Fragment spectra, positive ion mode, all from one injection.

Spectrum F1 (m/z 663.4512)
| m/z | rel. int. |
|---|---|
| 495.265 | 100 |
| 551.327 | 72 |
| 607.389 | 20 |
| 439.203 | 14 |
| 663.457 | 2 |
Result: Mass differences fit C4H8 to 607.389. Fragments: 607.389 C38H56O4P+, 551.327 C34H48O4P+, 495.265 C30H40O4P+, 439.203 C26H32O4P+. [M+H]+ of C42H63O4P, probably Tris(2,4-di-tert-butylphenyl)phosphate, CC(C)(C)c1ccc(OP(=O)(Oc2ccc(C(C)(C)C)cc2C(C)(C)C)Oc2ccc(C(C)(C)C)cc2C(C)(C)C)c(C(C)(C)C)c1. Likely class: Organic phosphoric acids and derivatives. (p = 0.80). Retention 70.3 min.
Ranked candidates for C42H63O4P [M+H]+: Tris(2,4-di-tert-butylphenyl)phosphate, CC(C)(C)c1ccc(OP(=O)(Oc2ccc(C(C)(C)C)cc2C(C)(C)C)Oc2ccc(C(C)(C)C)cc2C(C)(C)C)c(C(C)(C)C)c1 80%; tris(3,5-ditert-butylphenyl) phosphate, CC(C)(C)c1cc(OP(=O)(Oc2cc(C(C)(C)C)cc(C(C)(C)C)c2)Oc2cc(C(C)(C)C)cc(C(C)(C)C)c2)cc(C(C)(C)C)c1 4%; none of these 16%

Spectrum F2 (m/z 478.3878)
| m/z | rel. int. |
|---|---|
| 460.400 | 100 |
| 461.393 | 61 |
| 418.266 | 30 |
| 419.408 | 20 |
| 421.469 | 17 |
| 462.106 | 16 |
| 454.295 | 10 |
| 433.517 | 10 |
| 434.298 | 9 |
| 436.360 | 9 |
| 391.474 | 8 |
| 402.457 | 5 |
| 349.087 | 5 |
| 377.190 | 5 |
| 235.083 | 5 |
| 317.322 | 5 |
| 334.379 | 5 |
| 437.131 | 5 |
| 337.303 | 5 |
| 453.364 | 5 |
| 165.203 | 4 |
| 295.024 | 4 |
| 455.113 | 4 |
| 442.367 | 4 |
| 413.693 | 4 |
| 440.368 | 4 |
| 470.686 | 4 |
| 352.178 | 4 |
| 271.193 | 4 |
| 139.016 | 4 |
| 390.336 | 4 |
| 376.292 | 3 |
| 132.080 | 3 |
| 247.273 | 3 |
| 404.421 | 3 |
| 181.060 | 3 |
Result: Best ion formula, uncertain: C29H52NO4+. Some main peaks are unassigned, so the spectrum may be mixed. Retention 70.1 min.

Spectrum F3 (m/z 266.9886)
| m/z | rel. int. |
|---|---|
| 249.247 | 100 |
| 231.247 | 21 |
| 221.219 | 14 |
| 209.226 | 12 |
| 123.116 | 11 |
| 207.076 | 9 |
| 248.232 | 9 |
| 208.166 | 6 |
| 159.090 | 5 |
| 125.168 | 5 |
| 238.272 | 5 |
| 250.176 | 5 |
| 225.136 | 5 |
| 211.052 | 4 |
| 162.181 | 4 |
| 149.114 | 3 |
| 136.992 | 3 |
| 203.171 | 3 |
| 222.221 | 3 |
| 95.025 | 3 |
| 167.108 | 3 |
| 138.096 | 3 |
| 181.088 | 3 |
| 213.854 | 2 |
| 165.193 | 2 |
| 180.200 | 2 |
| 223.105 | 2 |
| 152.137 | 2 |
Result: Likely inorganic or metal-containing ion. A better scan would help confirm this. (p = 0.78). Retention 69.9 min.

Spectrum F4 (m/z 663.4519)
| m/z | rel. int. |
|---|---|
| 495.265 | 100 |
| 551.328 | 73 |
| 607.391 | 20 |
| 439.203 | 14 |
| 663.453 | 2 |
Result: Mass differences fit C4H8 to 607.391. Fragment formulas: 607.391 C38H56O4P+, 551.328 C34H48O4P+, 495.265 C30H40O4P+, 439.203 C26H32O4P+. [M+H]+ of C42H63O4P, probably Tris(2,4-di-tert-butylphenyl)phosphate, CC(C)(C)c1ccc(OP(=O)(Oc2ccc(C(C)(C)C)cc2C(C)(C)C)Oc2ccc(C(C)(C)C)cc2C(C)(C)C)c(C(C)(C)C)c1. Likely class: Organic phosphoric acids and derivatives. (p = 0.80). Retention 71.5 min.
Ranked candidates for C42H63O4P [M+H]+: Tris(2,4-di-tert-butylphenyl)phosphate, CC(C)(C)c1ccc(OP(=O)(Oc2ccc(C(C)(C)C)cc2C(C)(C)C)Oc2ccc(C(C)(C)C)cc2C(C)(C)C)c(C(C)(C)C)c1 80%; tris(3,5-ditert-butylphenyl) phosphate, CC(C)(C)c1cc(OP(=O)(Oc2cc(C(C)(C)C)cc(C(C)(C)C)c2)Oc2cc(C(C)(C)C)cc(C(C)(C)C)c2)cc(C(C)(C)C)c1 4%; none of these 16%

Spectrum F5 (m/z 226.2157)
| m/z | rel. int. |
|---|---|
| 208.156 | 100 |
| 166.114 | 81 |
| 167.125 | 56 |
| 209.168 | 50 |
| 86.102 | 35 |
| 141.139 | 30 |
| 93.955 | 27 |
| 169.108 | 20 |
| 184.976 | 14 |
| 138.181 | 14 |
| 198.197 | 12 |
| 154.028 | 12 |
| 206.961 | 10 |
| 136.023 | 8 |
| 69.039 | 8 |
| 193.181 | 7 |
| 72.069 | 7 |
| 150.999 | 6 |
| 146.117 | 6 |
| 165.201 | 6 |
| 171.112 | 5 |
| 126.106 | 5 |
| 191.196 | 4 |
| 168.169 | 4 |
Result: No confident match or formula. Retention 70.4 min.

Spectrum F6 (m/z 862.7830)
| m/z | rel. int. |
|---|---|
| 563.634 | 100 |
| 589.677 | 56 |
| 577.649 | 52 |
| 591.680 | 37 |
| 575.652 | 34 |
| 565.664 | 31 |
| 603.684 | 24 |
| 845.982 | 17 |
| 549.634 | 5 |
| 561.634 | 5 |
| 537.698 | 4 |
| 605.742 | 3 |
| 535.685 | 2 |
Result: Best ion formula, uncertain: C54H104NO6+. (p = 0.79). Retention 70.9 min.

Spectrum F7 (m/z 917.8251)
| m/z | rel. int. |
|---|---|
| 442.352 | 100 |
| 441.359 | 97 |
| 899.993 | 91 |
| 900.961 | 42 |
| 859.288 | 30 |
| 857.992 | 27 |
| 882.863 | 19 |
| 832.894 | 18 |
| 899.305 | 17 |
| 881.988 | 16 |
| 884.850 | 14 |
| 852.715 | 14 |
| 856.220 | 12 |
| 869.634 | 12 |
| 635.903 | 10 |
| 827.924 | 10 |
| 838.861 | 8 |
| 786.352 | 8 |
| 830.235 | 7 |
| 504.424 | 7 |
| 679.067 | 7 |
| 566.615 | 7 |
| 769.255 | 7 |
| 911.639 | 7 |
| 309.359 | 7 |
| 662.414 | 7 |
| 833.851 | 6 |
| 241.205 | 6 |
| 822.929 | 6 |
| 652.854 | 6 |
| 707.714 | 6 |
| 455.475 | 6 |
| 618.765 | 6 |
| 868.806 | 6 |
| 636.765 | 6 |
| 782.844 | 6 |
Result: Best ion formula, uncertain: C57H109N2O6+. Another ion of the same compound would help confirm this. Retention 71.4 min.

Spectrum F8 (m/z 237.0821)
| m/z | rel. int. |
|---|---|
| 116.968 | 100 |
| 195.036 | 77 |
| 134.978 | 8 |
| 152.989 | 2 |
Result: Likely calcium adduct ion: CaC8H21O3S+. (p = 0.93). Retention 69.5 min.

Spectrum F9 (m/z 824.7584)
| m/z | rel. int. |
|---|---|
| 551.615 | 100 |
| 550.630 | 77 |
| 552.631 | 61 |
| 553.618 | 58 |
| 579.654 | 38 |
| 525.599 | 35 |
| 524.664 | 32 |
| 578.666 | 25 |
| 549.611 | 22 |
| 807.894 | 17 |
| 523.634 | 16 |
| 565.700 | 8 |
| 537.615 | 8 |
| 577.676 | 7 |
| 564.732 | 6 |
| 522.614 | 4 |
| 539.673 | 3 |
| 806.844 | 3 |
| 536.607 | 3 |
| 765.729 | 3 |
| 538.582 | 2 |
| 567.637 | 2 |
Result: Best ion formula, uncertain: C51H100NO6+. What was isolated is the M+2 isotope of that ion. Retention 70.5 min.

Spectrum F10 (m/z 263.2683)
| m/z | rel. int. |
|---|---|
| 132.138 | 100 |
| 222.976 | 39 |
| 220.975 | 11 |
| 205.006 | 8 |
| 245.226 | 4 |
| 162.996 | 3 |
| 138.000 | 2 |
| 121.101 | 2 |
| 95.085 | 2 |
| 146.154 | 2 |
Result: Best ion formula, uncertain: C14H35N2O2+. (p = 0.81). Retention 70.0 min.

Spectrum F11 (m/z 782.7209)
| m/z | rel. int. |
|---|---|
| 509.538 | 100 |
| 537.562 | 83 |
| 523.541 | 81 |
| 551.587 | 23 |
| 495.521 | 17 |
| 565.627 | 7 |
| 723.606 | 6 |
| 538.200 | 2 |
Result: Best ion formula, uncertain: C48H96NO6+. Retention 69.8 min.

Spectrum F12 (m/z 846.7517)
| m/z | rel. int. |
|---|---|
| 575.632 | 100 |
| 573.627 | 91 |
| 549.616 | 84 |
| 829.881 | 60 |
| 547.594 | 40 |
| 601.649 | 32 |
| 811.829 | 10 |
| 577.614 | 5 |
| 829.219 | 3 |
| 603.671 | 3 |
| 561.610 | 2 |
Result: Composition C53H100NO6+; not identified further. A better scan would help confirm this. Retention 69.8 min.

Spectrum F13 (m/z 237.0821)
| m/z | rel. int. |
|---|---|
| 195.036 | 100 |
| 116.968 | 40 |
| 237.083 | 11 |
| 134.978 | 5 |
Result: Likely calcium adduct ion: CaC8H21O3S+. (p = 0.93). Retention 70.4 min.

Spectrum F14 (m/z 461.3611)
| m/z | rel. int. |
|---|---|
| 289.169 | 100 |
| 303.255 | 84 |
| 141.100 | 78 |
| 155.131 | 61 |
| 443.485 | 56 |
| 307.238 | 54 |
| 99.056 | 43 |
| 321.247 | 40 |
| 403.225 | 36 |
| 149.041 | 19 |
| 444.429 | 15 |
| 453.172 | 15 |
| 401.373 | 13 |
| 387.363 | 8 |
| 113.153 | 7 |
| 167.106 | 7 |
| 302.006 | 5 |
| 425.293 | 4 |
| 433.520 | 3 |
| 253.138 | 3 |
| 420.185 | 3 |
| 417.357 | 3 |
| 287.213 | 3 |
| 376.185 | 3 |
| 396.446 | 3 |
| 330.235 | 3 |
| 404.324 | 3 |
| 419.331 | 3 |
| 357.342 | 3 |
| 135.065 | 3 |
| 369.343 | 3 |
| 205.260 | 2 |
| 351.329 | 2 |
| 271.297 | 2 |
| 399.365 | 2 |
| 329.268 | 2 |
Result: Composition C29H49O4+; not identified further. A better scan would help confirm this. Some main peaks are unassigned, so the spectrum may be mixed. Retention 70.2 min.

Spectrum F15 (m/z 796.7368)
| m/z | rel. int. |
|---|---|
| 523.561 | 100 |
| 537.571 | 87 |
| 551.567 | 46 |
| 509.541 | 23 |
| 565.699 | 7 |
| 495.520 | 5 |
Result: Composition C49H98NO6+; not identified further. A better scan would help confirm this. Retention 70.2 min.

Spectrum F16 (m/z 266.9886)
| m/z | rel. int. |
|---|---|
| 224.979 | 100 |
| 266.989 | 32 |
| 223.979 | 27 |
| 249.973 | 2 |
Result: Likely inorganic or metal-containing ion. (p = 0.80). Retention 70.9 min.

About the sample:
Species: Papio anubis
Instrument: LTQ Orbitrap Velos (Thermo Scientific)
Preparation in this study: Lipid extraction from fetal left ventricle tissue; nanoACQUITY UPLC HSS T3 reverse-phase column, positive ESI, LTQ Orbitrap Velos, m/z 200-2000.
Study design: Study of how moderate maternal nutrient restriction causing intrauterine growth restriction affects fetal baboon cardiac tissue. Lipidomics of fetal heart tissue was done, with fetuses from control-fed or 70% diet-restricted mothers.
Run details: material: fetal cardiac tissue
Project: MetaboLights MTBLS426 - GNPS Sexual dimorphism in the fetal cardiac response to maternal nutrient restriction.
Tags: Papio anubis
